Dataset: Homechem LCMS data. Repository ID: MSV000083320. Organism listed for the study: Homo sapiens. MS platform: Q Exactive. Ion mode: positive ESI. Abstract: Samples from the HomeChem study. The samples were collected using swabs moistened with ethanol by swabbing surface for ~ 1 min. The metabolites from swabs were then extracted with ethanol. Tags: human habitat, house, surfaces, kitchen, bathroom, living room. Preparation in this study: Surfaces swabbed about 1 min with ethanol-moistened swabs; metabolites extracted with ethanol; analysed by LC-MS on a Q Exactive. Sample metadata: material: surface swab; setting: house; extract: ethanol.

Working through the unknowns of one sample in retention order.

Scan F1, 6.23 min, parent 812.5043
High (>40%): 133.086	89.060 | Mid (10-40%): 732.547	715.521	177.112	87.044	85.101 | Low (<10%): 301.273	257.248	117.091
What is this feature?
[M+NH4]+ of C36H74O16S; a weak lead is CCCCCCCCCCCCOCCOCCOCCOCCOCCOCCOCCOCCOCCOCCOCCOCCOS(=O)(=O)O or something close to it.
Peak assignments: m/z 85.101 C6H13+ | m/z 87.044 C4H7O2+ | m/z 89.060 C4H9O2+ | m/z 117.091 C6H13O2+ | m/z 133.086 C6H13O3+ | m/z 177.112 C8H17O4+ | m/z 257.248 C16H33O2+ | m/z 301.273 C18H37O3+ | m/z 715.521 C36H75O13+ loss of H3NO3S
Chance of each structure for C36H74O16S [M+NH4]+: CCCCCCCCCCCCOCCOCCOCCOCCOCCOCCOCCOCCOCCOCCOCCOCCOS(=O)(=O)O: 0.55 | none of these: 0.45

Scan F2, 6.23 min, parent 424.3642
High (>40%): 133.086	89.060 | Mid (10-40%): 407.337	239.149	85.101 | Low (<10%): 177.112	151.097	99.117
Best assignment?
[M+NH4]+ of C22H46O6; probably Laureth-5, CCCCCCCCCCCCOCCOCCOCCOCCOCCO or a near isomer. Class: Organooxygen compounds.
Peak assignments: m/z 85.101 C6H13+ | m/z 99.117 C7H15+ | m/z 151.097 C6H15O4+ | m/z 239.149 C10H23O6+ | m/z 407.337 C22H47O6+ loss of NH3
Chance of each structure for C22H46O6 [M+NH4]+: Laureth-5, CCCCCCCCCCCCOCCOCCOCCOCCOCCO: 0.82 | none of these: 0.18

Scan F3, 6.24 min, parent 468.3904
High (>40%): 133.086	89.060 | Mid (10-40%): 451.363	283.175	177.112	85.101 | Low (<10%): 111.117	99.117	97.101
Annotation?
Ion C24H54NO7+, likely [M+NH4]+ of C24H50O7; structure open. Class: Organooxygen compounds.
Peak assignments: m/z 85.101 C6H13+ | m/z 97.101 C7H13+ | m/z 99.117 C7H15+ | m/z 111.117 C8H15+ | m/z 283.175 C12H27O7+ | m/z 451.363 C24H51O7+ loss of NH3
Chance of each structure for C24H50O7 [M+NH4]+: Hexaethylene glycol monododecyl ether, CCCCCCCCCCCCOCCOCCOCCOCCOCCOCCO: 0.38 | CCCCCCCCCCC(C)OCCOCCOCCOCCOCCOCCO (in silico): 0.05 | none of these: 0.57

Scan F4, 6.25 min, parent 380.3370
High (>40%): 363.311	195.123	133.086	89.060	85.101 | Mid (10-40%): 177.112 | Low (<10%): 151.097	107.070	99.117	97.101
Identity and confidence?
[M+NH4]+ of C20H42O5; probably 3,6,9,12-Tetraoxatetracosan-1-ol, CCCCCCCCCCCCOCCOCCOCCOCCO or a near isomer. Class: Organooxygen compounds.
Peak assignments: m/z 85.101 C6H13+ | m/z 97.101 C7H13+ | m/z 99.117 C7H15+ | m/z 107.070 C4H11O3+ | m/z 151.097 C6H15O4+ | m/z 195.123 C8H19O5+ | m/z 363.311 C20H43O5+ loss of NH3
Chance of each structure for C20H42O5 [M+NH4]+: 3,6,9,12-Tetraoxatetracosan-1-ol, CCCCCCCCCCCCOCCOCCOCCOCCO: 0.83 | 2-[2-[2-[2-(3-methylundecoxy)ethoxy]ethoxy]ethoxy]ethanol, CCCCCCCCC(C)CCOCCOCCOCCOCCO: 0.06 | none of these: 0.11

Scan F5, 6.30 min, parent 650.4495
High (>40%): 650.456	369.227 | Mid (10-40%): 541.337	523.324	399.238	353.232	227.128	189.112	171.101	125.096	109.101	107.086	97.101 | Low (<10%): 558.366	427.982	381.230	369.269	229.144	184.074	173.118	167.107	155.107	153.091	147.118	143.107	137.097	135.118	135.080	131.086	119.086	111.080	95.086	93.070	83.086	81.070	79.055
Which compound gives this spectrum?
By mass alone: 171.101 C9H15O3+, 153.091 C9H13O2+, 143.107 C8H15O2+, 137.097 C9H13O+, 135.080 C9H11O+, 131.086 C10H11+, 125.096 C8H13O+, 119.086 C9H11+, 111.080 C7H11O+, 109.101 C8H13+, 107.086 C8H11+, 97.101 C7H13+, 95.086 C7H11+, 93.070 C7H9+, 83.086 C6H11+, 81.070 C6H9+, 79.055 C6H7+.

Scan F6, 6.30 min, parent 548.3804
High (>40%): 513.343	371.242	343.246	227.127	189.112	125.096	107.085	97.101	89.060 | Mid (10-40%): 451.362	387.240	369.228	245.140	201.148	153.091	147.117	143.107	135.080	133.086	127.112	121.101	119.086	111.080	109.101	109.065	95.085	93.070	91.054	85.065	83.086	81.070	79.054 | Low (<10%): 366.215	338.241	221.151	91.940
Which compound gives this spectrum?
Ion formula probably C28H54NO9+.
Peak assignments: m/z 79.054 C6H7+ | m/z 81.070 C6H9+ | m/z 83.086 C6H11+ | m/z 85.065 C5H9O+ | m/z 89.060 C4H9O2+ | m/z 91.054 C7H7+ | m/z 93.070 C7H9+ | m/z 95.085 C7H11+ | m/z 97.101 C7H13+ | m/z 107.085 C8H11+ | m/z 109.065 C7H9O+ | m/z 109.101 C8H13+ | m/z 111.080 C7H11O+ | m/z 119.086 C9H11+ | m/z 121.101 C9H13+ | m/z 125.096 C8H13O+ | m/z 127.112 C8H15O+ | m/z 133.086 C6H13O3+ | m/z 135.080 C9H11O+ | m/z 143.107 C8H15O2+ | m/z 147.117 C11H15+ | m/z 153.091 C9H13O2+ | m/z 189.112 C9H17O4+ | m/z 201.148 C11H21O3+ | m/z 227.127 C12H19O4+ | m/z 371.242 C20H35O6+ | m/z 451.362 C24H51O7+ loss of C4H3NO2 | m/z 513.343 C28H49O8+ loss of H2O + NH3

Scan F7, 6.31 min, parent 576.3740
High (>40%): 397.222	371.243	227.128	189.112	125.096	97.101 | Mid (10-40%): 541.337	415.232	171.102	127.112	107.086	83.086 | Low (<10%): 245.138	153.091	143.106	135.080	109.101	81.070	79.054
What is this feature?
Ion formula probably C29H54NO10+.
Peak assignments: m/z 79.054 C6H7+ | m/z 81.070 C6H9+ | m/z 83.086 C6H11+ | m/z 97.101 C7H13+ | m/z 107.086 C8H11+ | m/z 109.101 C8H13+ | m/z 125.096 C8H13O+ | m/z 127.112 C8H15O+ | m/z 135.080 C9H11O+ | m/z 143.106 C8H15O2+ | m/z 153.091 C9H13O2+ | m/z 171.102 C9H15O3+ | m/z 189.112 C9H17O4+ | m/z 227.128 C12H19O4+ | m/z 245.138 C12H21O5+ | m/z 371.243 C20H35O6+ | m/z 415.232 C21H35O8+ | m/z 541.337 C29H49O9+ loss of H2O + NH3

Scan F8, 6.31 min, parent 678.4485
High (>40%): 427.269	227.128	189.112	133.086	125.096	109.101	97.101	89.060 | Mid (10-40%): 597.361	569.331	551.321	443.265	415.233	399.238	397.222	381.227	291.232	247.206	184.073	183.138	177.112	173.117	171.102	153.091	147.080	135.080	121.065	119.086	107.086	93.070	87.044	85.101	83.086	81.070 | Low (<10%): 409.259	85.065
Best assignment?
By mass alone: 173.117 C9H17O3+, 171.102 C9H15O3+, 135.080 C9H11O+, 133.086 C6H13O3+, 125.096 C8H13O+, 121.065 C8H9O+, 119.086 C9H11+, 109.101 C8H13+, 107.086 C8H11+, 97.101 C7H13+, 93.070 C7H9+, 89.060 C4H9O2+, 87.044 C4H7O2+, 85.101 C6H13+, 85.065 C5H9O+, 83.086 C6H11+, 81.070 C6H9+.

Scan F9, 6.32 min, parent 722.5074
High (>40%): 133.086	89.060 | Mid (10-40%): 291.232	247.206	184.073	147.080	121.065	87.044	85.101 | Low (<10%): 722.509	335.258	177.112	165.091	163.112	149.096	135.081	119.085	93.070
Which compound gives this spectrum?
[M+NH4]+ of C37H68O12; a weak lead is CCCCCCCCCc1ccc(OCCOCCOCCOCCOCCOCCOCCOCCOCCOCCOCCO)cc1 or something close to it. Class: Phenol ethers.
Peak assignments: m/z 85.101 C6H13+ | m/z 87.044 C4H7O2+ | m/z 89.060 C4H9O2+ | m/z 93.070 C7H9+ | m/z 119.085 C9H11+ | m/z 121.065 C8H9O+ | m/z 133.086 C6H13O3+ | m/z 135.081 C9H11O+ | m/z 147.080 C10H11O+ | m/z 149.096 C10H13O+ | m/z 163.112 C11H15O+ | m/z 165.091 C10H13O2+ | m/z 177.112 C8H17O4+ | m/z 184.073 C9H12O4+• | m/z 247.206 C17H27O+ | m/z 291.232 C19H31O2+ | m/z 335.258 C21H35O3+ | m/z 722.509 C37H72NO12+ precursor
Chance of each structure for C37H68O12 [M+NH4]+: CCCCCCCCCc1ccc(OCCOCCOCCOCCOCCOCCOCCOCCOCCOCCOCCO)cc1: 0.34 | CCCCCCC(C)(C)c1ccc(OCCOCCOCCOCCOCCOCCOCCOCCOCCOCCOCCO)cc1: 0.09 | CCC(C)CCC(CC)c1ccc(OCCOCCOCCOCCOCCOCCOCCOCCOCCOCCOCCO)cc1: 0.04 | none of these: 0.53

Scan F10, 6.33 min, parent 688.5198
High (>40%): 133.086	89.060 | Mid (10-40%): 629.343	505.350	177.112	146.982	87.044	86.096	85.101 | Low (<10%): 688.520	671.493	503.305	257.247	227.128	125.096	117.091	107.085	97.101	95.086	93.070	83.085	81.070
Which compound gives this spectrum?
Ion C34H74NO12+, likely [M+NH4]+ of C34H70O12; structure open. Class: Organooxygen compounds. A better scan would help confirm this.
Peak assignments: m/z 81.070 C6H9+ | m/z 83.085 C6H11+ | m/z 85.101 C6H13+ | m/z 87.044 C4H7O2+ | m/z 89.060 C4H9O2+ | m/z 93.070 C7H9+ | m/z 95.086 C7H11+ | m/z 97.101 C7H13+ | m/z 107.085 C8H11+ | m/z 117.091 C6H13O2+ | m/z 125.096 C8H13O+ | m/z 133.086 C6H13O3+ | m/z 177.112 C8H17O4+ | m/z 227.128 C12H19O4+ | m/z 257.247 C16H33O2+ | m/z 503.305 C22H47O12+ | m/z 671.493 C34H71O12+ loss of NH3 | m/z 688.520 C34H74NO12+ precursor
Chance of each structure for C34H70O12 [M+NH4]+: CCCCCCCCCCCCOCCOCCOCCOCCOCCOCCOCCOCCOCCOCCOCCO: 0.30 | CCCCCCCCCCOCC(C)OCC(C)OCCOCCOCCOCCOCCOCCOCCOCCOCCO (in silico): 0.05 | none of these: 0.65

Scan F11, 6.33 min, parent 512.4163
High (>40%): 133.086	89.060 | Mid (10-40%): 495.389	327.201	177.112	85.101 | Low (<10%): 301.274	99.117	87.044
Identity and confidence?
[M+NH4]+ of C26H54O8; probably Dodecylheptaglycol, CCCCCCCCCCCCOCCOCCOCCOCCOCCOCCOCCO or a near isomer. Class: Organooxygen compounds.
Peak assignments: m/z 85.101 C6H13+ | m/z 87.044 C4H7O2+ | m/z 89.060 C4H9O2+ | m/z 99.117 C7H15+ | m/z 133.086 C6H13O3+ | m/z 177.112 C8H17O4+ | m/z 327.201 C14H31O8+ | m/z 495.389 C26H55O8+ loss of NH3
Chance of each structure for C26H54O8 [M+NH4]+: Dodecylheptaglycol, CCCCCCCCCCCCOCCOCCOCCOCCOCCOCCOCCO: 0.70 | none of these: 0.30

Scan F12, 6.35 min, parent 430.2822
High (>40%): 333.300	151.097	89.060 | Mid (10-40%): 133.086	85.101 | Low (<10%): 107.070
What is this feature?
[M+NH4]+ of C19H40O7S; probably 2-[2-(2-tridecoxyethoxy)ethoxy]ethyl hydrogen sulfate, CCCCCCCCCCCCCOCCOCCOCCOS(=O)(=O)O or a near isomer. Class: Organic sulfuric acids and derivatives.
Peak assignments: m/z 85.101 C6H13+ | m/z 89.060 C4H9O2+ | m/z 107.070 C4H11O3+ | m/z 133.086 C6H13O3+ | m/z 151.097 C6H15O4+ | m/z 333.300 C19H41O4+ loss of H3NO3S
Chance of each structure for C19H40O7S [M+NH4]+: 2-[2-(2-tridecoxyethoxy)ethoxy]ethyl hydrogen sulfate, CCCCCCCCCCCCCOCCOCCOCCOS(=O)(=O)O: 0.73 | none of these: 0.27

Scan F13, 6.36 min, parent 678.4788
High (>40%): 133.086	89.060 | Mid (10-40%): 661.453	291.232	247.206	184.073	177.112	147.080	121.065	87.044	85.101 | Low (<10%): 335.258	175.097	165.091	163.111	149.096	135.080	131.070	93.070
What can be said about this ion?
[M+NH4]+ of C35H64O11; a weak lead is CCCCCCCCCc1ccc(OCCOCCOCCOCCOCCOCCOCCOCCOCCOCCO)cc1 or something close to it. Class: Phenol ethers.
Peak assignments: m/z 85.101 C6H13+ | m/z 87.044 C4H7O2+ | m/z 89.060 C4H9O2+ | m/z 93.070 C7H9+ | m/z 121.065 C8H9O+ | m/z 131.070 C6H11O3+ | m/z 133.086 C6H13O3+ | m/z 135.080 C9H11O+ | m/z 147.080 C10H11O+ | m/z 149.096 C10H13O+ | m/z 163.111 C11H15O+ | m/z 165.091 C10H13O2+ | m/z 175.097 C8H15O4+ | m/z 177.112 C8H17O4+ | m/z 184.073 C9H12O4+• | m/z 247.206 C17H27O+ | m/z 291.232 C19H31O2+ | m/z 335.258 C21H35O3+ | m/z 661.453 C35H65O11+ loss of NH3
Chance of each structure for C35H64O11 [M+NH4]+: CCCCCCCCCc1ccc(OCCOCCOCCOCCOCCOCCOCCOCCOCCOCCO)cc1: 0.18 | CCCCCCC(C)(C)c1ccc(OCCOCCOCCOCCOCCOCCOCCOCCOCCOCCO)cc1: 0.14 | CC(C)CC(C)CC(C)c1ccc(OCCOCCOCCOCCOCCOCCOCCOCCOCCOCCO)cc1: 0.06 | none of these: 0.62

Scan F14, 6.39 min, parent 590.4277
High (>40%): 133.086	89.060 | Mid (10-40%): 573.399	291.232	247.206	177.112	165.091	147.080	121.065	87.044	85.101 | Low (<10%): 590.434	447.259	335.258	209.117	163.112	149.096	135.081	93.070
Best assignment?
[M+NH4]+ of C31H56O9; a weak lead is CCCCCCCCCc1ccc(OCCOCCOCCOCCOCCOCCOCCOCCO)cc1 or something close to it. Class: Phenol ethers.
Peak assignments: m/z 85.101 C6H13+ | m/z 87.044 C4H7O2+ | m/z 93.070 C7H9+ | m/z 121.065 C8H9O+ | m/z 135.081 C9H11O+ | m/z 147.080 C10H11O+ | m/z 149.096 C10H13O+ | m/z 163.112 C11H15O+ | m/z 165.091 C10H13O2+ | m/z 209.117 C12H17O3+ | m/z 247.206 C17H27O+ | m/z 291.232 C19H31O2+ | m/z 447.259 C22H39O9+ | m/z 573.399 C31H57O9+ loss of NH3
Chance of each structure for C31H56O9 [M+NH4]+: CCCCCCCCCc1ccc(OCCOCCOCCOCCOCCOCCOCCOCCO)cc1: 0.30 | CCCCCCC(C)(C)c1ccc(OCCOCCOCCOCCOCCOCCOCCOCCO)cc1: 0.20 | none of these: 0.50

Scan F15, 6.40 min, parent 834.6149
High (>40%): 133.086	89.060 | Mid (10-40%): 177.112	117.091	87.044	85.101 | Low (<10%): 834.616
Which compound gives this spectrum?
[M+NH4]+ of C41H84O15; a weak lead is CCCCCCCCCCCCCOCCOCCOCCOCCOCCOCCOCCOCCOCCOCCOCCOCCOCCOCCO or something close to it. Class: Organooxygen compounds.
Peak assignments: m/z 85.101 C6H13+ | m/z 87.044 C4H7O2+ | m/z 89.060 C4H9O2+ | m/z 117.091 C6H13O2+ | m/z 133.086 C6H13O3+ | m/z 177.112 C8H17O4+ | m/z 834.616 C41H88NO15+ precursor
Chance of each structure for C41H84O15 [M+NH4]+: CCCCCCCCCCCCCOCCOCCOCCOCCOCCOCCOCCOCCOCCOCCOCCOCCOCCOCCO: 0.37 | CC(C)CCCCCCCCCCOCCOCCOCCOCCOCCOCCOCCOCCOCCOCCOCCOCCOCCOCCO: 0.05 | none of these: 0.58

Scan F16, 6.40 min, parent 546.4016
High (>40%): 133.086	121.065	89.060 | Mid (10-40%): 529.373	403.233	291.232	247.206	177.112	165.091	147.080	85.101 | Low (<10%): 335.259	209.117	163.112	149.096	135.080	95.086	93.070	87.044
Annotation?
[M+NH4]+ of C29H52O8; a weak lead is CCCCCCCCCc1ccc(OCCOCCOCCOCCOCCOCCOCCO)cc1 or something close to it. Class: Benzene and substituted derivatives.
Peak assignments: m/z 85.101 C6H13+ | m/z 87.044 C4H7O2+ | m/z 93.070 C7H9+ | m/z 95.086 C7H11+ | m/z 121.065 C8H9O+ | m/z 135.080 C9H11O+ | m/z 147.080 C10H11O+ | m/z 149.096 C10H13O+ | m/z 163.112 C11H15O+ | m/z 165.091 C10H13O2+ | m/z 209.117 C12H17O3+ | m/z 247.206 C17H27O+ | m/z 291.232 C19H31O2+ | m/z 403.233 C20H35O8+ | m/z 529.373 C29H53O8+ loss of NH3
Chance of each structure for C29H52O8 [M+NH4]+: CCCCCCCCCc1ccc(OCCOCCOCCOCCOCCOCCOCCO)cc1: 0.22 | CCCCCCC(C)(C)c1ccc(OCCOCCOCCOCCOCCOCCOCCO)cc1: 0.18 | none of these: 0.60
